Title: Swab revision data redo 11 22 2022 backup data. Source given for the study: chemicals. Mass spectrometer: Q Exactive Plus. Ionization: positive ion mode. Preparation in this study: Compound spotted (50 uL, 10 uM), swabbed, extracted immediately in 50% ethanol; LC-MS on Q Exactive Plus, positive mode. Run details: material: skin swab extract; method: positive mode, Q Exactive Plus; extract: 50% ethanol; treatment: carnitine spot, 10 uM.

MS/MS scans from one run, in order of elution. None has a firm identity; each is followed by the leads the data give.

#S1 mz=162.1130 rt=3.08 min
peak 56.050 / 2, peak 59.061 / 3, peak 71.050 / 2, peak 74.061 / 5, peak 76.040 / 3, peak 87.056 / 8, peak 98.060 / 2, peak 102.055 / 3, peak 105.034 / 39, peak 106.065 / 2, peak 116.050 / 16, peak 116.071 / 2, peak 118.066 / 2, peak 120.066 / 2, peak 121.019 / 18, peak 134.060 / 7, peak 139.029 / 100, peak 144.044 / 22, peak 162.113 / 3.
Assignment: Ion formula probably C7H16NO3+.

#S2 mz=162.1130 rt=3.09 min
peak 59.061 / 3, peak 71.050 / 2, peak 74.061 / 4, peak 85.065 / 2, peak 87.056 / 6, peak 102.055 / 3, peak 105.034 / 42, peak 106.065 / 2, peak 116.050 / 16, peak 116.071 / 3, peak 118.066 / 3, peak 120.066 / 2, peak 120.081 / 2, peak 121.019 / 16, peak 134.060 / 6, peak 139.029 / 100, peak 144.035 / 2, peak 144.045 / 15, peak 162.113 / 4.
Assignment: Ion formula C7H16NO3+; adduct and structure open. A better scan would help confirm this.

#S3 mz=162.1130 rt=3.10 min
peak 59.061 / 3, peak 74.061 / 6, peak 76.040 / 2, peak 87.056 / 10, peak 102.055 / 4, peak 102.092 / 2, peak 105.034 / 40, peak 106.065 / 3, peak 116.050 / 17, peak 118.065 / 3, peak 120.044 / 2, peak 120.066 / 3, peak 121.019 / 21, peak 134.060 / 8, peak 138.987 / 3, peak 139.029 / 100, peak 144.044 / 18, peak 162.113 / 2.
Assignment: Ion formula probably C7H16NO3+.

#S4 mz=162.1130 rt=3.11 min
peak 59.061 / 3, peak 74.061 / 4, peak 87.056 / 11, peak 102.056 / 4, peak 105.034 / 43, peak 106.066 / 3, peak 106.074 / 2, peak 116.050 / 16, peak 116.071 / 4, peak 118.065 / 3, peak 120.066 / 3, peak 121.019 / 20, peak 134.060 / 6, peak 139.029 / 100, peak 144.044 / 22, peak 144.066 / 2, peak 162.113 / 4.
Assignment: Ion formula C7H16NO3+; adduct and structure open. A better scan would help confirm this.

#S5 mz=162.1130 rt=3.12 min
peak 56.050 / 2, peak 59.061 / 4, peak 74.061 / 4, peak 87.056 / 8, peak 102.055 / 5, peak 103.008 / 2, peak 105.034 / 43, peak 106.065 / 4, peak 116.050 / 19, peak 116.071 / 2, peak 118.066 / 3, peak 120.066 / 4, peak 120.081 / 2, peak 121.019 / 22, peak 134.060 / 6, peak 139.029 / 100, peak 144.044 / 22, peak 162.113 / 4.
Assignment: Ion formula probably C7H16NO3+.

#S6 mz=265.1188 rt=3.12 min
peak 67.055 / 52 (C5H7+), peak 79.054 / 39 (C6H7+), peak 81.071 / 76 (C6H9+), peak 84.045 / 47 (C4H6NO+), peak 85.065 / 39 (C5H9O+), peak 91.054 / 56 (C7H7+), peak 93.070 / 57 (C7H9+), peak 99.044 / 100 (C5H7O2+), peak 109.065 / 94 (C7H9O+), peak 123.081 / 46 (C8H11O+), peak 129.118 / 42, peak 130.050 / 71 (C5H8NO3+), peak 149.096 / 53 (C10H13O+), peak 205.085 / 49 (C12H13O3+), peak 205.122 / 63, peak 237.911 / 48, peak 247.131 / 44.
Assignment: [M+H]+ of C13H16N2O4; probably Phenylacetylglutamine, NC(=O)CCC(NC(=O)Cc1ccccc1)C(=O)O or a near isomer.
Structure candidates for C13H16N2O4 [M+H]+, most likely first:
Phenylacetylglutamine, NC(=O)CCC(NC(=O)Cc1ccccc1)C(=O)O, p=0.44
not listed, p=0.56

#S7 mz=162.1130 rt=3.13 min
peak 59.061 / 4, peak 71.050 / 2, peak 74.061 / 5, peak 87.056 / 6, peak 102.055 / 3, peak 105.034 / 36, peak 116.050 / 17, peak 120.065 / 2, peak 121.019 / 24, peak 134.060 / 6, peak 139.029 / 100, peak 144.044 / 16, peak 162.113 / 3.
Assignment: Ion formula C7H16NO3+; adduct and structure open. A better scan would help confirm this.

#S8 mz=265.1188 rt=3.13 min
peak 64.090 / 39, peak 81.071 / 53 (C6H9+), peak 91.055 / 41 (C7H7+), peak 93.071 / 69 (C7H9+), peak 99.045 / 65 (C5H7O2+), peak 121.101 / 61 (C9H13+), peak 130.050 / 75 (C5H8NO3+), peak 135.080 / 44 (C9H11O+), peak 145.101 / 68 (C11H13+), peak 163.075 / 47 (C10H11O2+), peak 191.070 / 100 (C11H11O3+), peak 193.241 / 43, peak 239.748 / 52, peak 247.133 / 94.
Assignment: Ion formula probably C13H17N2O4+.

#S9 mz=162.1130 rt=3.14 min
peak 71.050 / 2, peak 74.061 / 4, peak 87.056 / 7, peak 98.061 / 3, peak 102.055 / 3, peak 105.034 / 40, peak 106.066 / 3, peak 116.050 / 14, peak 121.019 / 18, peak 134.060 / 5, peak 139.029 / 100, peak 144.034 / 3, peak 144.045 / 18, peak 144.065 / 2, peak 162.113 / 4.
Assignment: Ion formula C7H16NO3+; adduct and structure open. A better scan would help confirm this.

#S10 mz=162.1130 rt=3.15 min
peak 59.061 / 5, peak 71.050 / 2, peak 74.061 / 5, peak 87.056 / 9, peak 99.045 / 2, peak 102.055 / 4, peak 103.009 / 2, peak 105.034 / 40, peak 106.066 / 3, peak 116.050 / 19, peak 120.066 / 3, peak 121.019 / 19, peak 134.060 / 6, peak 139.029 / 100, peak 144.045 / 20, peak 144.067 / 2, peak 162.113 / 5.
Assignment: Ion formula C7H16NO3+; adduct and structure open. A better scan would help confirm this.

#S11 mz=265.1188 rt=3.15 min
peak 79.055 / 33 (C6H7+), peak 81.071 / 38 (C6H9+), peak 84.045 / 30 (C4H6NO+), peak 85.065 / 49 (C5H9O+), peak 91.055 / 42 (C7H7+), peak 93.070 / 62 (C7H9+), peak 95.050 / 25 (C6H7O+), peak 95.086 / 46 (C7H11+), peak 98.987 / 25, peak 99.044 / 100 (C5H7O2+), peak 105.070 / 38 (C8H9+), peak 121.102 / 46 (C9H13+), peak 130.050 / 55 (C5H8NO3+), peak 165.053 / 26, peak 173.177 / 24, peak 207.101 / 35 (C12H15O3+), peak 247.130 / 40.
Assignment: Ion formula probably C13H17N2O4+.

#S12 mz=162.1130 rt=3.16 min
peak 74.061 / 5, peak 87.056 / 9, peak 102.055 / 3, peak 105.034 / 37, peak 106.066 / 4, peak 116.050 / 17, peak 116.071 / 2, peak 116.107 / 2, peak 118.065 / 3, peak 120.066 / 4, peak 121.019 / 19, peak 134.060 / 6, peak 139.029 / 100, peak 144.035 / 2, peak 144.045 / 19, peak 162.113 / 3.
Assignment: Ion formula C7H16NO3+; adduct and structure open. A better scan would help confirm this.

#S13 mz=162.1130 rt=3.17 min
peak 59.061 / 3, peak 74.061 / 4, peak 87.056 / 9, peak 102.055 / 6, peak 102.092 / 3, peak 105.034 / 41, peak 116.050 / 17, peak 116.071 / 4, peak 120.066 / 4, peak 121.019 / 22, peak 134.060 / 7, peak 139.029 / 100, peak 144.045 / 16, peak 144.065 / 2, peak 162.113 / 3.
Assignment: Ion formula probably C7H16NO3+.

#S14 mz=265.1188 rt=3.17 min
peak 54.894 / 29, peak 59.050 / 28 (C3H7O+), peak 71.050 / 41 (C4H7O+), peak 81.070 / 39 (C6H9+), peak 84.045 / 30 (C4H6NO+), peak 85.066 / 38 (C5H9O+), peak 93.070 / 64 (C7H9+), peak 99.044 / 100 (C5H7O2+), peak 109.065 / 60 (C7H9O+), peak 121.101 / 63 (C9H13+), peak 130.050 / 71 (C5H8NO3+), peak 135.081 / 35 (C9H11O+), peak 145.167 / 31, peak 156.924 / 33, peak 194.012 / 34, peak 201.127 / 33, peak 221.116 / 48, peak 247.132 / 69, peak 250.839 / 32, peak 256.719 / 33.
Assignment: C13H17N2O4+; most likely C13H16N2O4 as [M+H]+. No structure assigned. A better scan would help confirm this.
Structure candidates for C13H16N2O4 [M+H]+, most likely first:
Phenylacetylglutamine, NC(=O)CCC(NC(=O)Cc1ccccc1)C(=O)O, p=0.21
not listed, p=0.79

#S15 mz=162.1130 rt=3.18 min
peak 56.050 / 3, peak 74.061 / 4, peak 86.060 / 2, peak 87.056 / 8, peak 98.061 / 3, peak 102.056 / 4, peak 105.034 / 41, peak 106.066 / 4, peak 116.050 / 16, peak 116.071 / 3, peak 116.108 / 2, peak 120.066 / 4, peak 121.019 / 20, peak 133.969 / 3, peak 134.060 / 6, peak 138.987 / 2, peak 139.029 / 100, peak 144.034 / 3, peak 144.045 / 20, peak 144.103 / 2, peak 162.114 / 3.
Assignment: Ion formula C7H16NO3+; adduct and structure open. A better scan would help confirm this.

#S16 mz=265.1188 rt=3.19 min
peak 59.050 / 71 (C3H7O+), peak 81.070 / 71 (C6H9+), peak 84.045 / 55 (C4H6NO+), peak 85.065 / 46 (C5H9O+), peak 91.055 / 91 (C7H7+), peak 93.070 / 55 (C7H9+), peak 95.086 / 51 (C7H11+), peak 99.045 / 100 (C5H7O2+), peak 109.065 / 65 (C7H9O+), peak 121.102 / 57 (C9H13+), peak 131.086 / 53 (C10H11+), peak 145.175 / 53, peak 205.122 / 74, peak 247.133 / 83.
Assignment: C13H17N2O4+; most likely C13H16N2O4 as [M+H]+. No structure assigned.
Structure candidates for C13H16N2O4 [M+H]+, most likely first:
Phenylacetylglutamine, NC(=O)CCC(NC(=O)Cc1ccccc1)C(=O)O, p=0.23
not listed, p=0.77

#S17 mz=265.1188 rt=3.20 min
peak 71.050 / 51 (C4H7O+), peak 77.038 / 51 (C6H5+ phenyl), peak 81.070 / 61 (C6H9+), peak 84.045 / 57 (C4H6NO+), peak 84.081 / 47 (C5H10N+), peak 91.054 / 67 (C7H7+ benzyl/tropylium), peak 93.071 / 64 (C7H9+), peak 99.045 / 49 (C5H7O2+), peak 130.050 / 100 (C5H8NO3+), peak 238.276 / 46.
Assignment: [M+H]+ of C13H16N2O4, probably Phenylacetylglutamine, NC(=O)CCC(NC(=O)Cc1ccccc1)C(=O)O.
Structure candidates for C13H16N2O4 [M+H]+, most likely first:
Phenylacetylglutamine, NC(=O)CCC(NC(=O)Cc1ccccc1)C(=O)O, p=0.75
not listed, p=0.25

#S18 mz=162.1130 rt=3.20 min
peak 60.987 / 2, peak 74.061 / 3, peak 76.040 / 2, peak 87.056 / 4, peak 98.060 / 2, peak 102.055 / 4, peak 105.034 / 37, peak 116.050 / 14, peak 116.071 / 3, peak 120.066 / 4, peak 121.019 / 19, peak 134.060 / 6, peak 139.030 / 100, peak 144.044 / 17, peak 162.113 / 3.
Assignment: Ion formula C7H16NO3+; adduct and structure open. A better scan would help confirm this.

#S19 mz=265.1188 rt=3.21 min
peak 55.055 / 52 (C4H7+), peak 59.050 / 52 (C3H7O+), peak 67.055 / 76 (C5H7+), peak 81.070 / 57 (C6H9+), peak 84.045 / 54 (C4H6NO+), peak 91.055 / 85 (C7H7+), peak 93.070 / 50 (C7H9+), peak 99.044 / 75 (C5H7O2+), peak 105.070 / 60 (C8H9+), peak 107.086 / 41 (C8H11+), peak 111.849 / 39, peak 124.164 / 39, peak 130.050 / 100 (C5H8NO3+), peak 205.122 / 52.
Assignment: [M+H]+ of C13H16N2O4; a weak lead is Phenylacetylglutamine, NC(=O)CCC(NC(=O)Cc1ccccc1)C(=O)O or something close to it.
Structure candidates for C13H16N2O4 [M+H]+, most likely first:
Phenylacetylglutamine, NC(=O)CCC(NC(=O)Cc1ccccc1)C(=O)O, p=0.44
not listed, p=0.56

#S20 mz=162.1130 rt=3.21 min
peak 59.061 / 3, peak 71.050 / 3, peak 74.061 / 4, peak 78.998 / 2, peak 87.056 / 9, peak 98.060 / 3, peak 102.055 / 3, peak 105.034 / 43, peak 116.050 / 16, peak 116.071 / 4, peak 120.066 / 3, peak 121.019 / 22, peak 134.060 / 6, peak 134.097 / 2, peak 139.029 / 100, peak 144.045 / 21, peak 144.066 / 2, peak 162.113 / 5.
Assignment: Ion formula C7H16NO3+; adduct and structure open. A better scan would help confirm this.

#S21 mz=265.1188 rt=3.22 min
peak 59.050 / 99 (C3H7O+), peak 69.989 / 42, peak 71.050 / 44 (C4H7O+), peak 81.070 / 86 (C6H9+), peak 86.042 / 42, peak 91.055 / 62 (C7H7+), peak 93.070 / 89 (C7H9+), peak 99.045 / 78 (C5H7O2+), peak 109.065 / 61 (C7H9O+), peak 121.101 / 58 (C9H13+), peak 130.050 / 98 (C5H8NO3+), peak 137.060 / 50 (C8H9O2+), peak 209.053 / 54, peak 247.133 / 100.
Assignment: Ion formula C13H17N2O4+; adduct and structure open. A better scan would help confirm this.

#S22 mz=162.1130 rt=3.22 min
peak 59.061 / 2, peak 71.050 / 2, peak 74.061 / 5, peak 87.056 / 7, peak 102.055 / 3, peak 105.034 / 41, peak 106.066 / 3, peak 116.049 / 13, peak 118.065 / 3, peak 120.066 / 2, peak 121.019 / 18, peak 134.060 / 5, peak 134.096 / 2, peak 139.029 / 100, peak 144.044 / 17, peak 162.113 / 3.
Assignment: Ion formula C7H16NO3+; adduct and structure open. A better scan would help confirm this.
